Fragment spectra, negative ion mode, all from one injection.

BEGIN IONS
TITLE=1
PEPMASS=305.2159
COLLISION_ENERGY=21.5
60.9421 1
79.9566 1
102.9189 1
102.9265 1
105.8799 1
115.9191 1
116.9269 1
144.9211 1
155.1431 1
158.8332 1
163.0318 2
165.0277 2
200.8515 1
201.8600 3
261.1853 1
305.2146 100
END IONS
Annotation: Ion formula C16H33O3S-; adduct and structure open. This scan alone may not settle the call. RT = 2.2 min

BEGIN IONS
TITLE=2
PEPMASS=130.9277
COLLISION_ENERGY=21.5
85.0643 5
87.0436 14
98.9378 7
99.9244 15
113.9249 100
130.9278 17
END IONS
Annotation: Likely inorganic or metal-containing ion. RT = 2.2 min

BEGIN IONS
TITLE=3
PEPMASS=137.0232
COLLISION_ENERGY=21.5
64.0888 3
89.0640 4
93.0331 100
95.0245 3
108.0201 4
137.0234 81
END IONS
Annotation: Likely inorganic or metal-containing ion. This scan alone may not settle the call. RT = 2.2 min

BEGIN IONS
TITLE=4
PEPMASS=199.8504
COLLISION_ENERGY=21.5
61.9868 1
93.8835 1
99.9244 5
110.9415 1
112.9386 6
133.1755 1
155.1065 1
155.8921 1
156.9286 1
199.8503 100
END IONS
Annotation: Likely inorganic or metal-containing ion. RT = 2.2 min

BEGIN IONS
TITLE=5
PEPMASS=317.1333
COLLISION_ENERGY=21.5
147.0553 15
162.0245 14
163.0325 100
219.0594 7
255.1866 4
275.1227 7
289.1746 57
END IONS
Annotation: Ion formula probably C17H21N2O2S-. This scan alone may not settle the call. The spectrum may be mixed. RT = 2.2 min

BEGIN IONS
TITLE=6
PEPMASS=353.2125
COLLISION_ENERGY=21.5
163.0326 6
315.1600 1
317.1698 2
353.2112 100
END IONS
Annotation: Ion formula probably C23H29O3-. This scan alone may not settle the call. The spectrum may be mixed. RT = 2.2 min

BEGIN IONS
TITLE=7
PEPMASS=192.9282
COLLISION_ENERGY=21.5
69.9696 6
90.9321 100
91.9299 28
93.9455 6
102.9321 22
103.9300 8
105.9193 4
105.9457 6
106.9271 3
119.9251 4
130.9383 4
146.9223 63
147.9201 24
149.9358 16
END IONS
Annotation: Likely inorganic or metal-containing ion. RT = 2.2 min

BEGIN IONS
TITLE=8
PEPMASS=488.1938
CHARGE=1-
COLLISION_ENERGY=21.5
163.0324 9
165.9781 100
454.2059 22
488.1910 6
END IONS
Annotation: Ion C26H34NO4S2-, likely [M-H]- of C26H35NO4S2; structure open. RT = 2.2 min.
Annotated peaks: 165.9781 C7H4NS2-; 454.2059 C26H32NO4S- (loss of H2S); 488.1910 C26H34NO4S2- (precursor)

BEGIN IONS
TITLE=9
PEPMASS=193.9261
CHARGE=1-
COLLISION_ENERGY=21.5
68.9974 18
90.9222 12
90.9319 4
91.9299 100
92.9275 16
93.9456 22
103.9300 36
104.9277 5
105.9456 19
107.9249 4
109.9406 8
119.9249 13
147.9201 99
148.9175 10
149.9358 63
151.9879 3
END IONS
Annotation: Likely inorganic or metal-containing ion. RT = 2.2 min

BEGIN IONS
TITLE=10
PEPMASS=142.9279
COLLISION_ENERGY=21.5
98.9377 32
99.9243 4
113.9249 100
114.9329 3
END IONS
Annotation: Likely inorganic or metal-containing ion. RT = 2.2 min

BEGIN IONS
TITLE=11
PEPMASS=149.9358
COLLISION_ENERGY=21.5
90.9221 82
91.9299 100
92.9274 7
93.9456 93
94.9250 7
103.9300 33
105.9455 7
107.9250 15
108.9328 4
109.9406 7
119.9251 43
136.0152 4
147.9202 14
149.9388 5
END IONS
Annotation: Likely inorganic or metal-containing ion. RT = 2.2 min

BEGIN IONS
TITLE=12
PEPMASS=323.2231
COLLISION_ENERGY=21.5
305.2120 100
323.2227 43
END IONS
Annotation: Ion C19H31O4-, likely [M-H]- of C19H32O4; structure open. RT = 2.1 min.
Annotated peaks: 305.2120 C19H29O3- (loss of H2O); 323.2227 C19H31O4- (precursor)

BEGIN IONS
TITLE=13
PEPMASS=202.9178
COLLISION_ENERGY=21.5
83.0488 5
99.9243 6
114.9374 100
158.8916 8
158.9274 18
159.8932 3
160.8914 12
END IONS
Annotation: Likely inorganic or metal-containing ion. RT = 2.2 min

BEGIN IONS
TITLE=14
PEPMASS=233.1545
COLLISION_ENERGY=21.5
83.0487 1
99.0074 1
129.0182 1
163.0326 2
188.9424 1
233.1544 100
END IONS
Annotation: Ion formula probably C15H21O2-. Possibly formed in the source. RT = 2.2 min

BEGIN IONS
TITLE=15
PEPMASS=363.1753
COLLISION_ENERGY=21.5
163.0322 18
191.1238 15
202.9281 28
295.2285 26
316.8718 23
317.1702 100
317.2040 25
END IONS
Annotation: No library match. Candidate ion formulas, none certain: C19H27N2O3S- (score 0.34, explains 26%). Mass differences fit CH2O2 to 317.1702. RT = 2.1 min

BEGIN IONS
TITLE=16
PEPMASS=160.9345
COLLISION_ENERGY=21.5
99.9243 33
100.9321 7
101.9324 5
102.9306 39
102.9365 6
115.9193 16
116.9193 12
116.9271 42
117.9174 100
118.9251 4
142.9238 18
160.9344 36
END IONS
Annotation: Likely inorganic or metal-containing ion. The spectrum may be mixed. RT = 2.1 min

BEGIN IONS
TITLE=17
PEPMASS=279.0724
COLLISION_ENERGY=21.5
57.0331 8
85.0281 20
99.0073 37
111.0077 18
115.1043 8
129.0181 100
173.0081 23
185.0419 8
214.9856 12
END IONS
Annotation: Ion formula C10H15O9-; adduct and structure open. RT = 2.2 min

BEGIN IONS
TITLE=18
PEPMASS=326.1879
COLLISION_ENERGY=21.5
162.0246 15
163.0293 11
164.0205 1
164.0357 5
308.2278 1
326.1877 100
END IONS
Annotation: Ion formula C18H29O3S-; adduct and structure open. What was isolated is the M+1 isotope of that ion. The spectrum may be mixed. RT = 2.1 min

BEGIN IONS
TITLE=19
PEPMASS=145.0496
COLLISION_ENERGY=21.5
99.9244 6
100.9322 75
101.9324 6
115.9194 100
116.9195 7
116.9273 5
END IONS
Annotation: Likely inorganic or metal-containing ion. The spectrum may be mixed. RT = 2.2 min

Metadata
Organism: Solanum lycopersicum
MS platform: Thermo Q Exactive Plus Orbitrap
Study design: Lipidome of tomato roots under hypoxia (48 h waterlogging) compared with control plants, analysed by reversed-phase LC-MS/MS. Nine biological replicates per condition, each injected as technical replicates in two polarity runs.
Strain: Moneymaker
Treatment: control (no waterlogging)
Method: C30 reversed phase, negative mode
Extract: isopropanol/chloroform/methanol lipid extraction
Material: roots
Dataset: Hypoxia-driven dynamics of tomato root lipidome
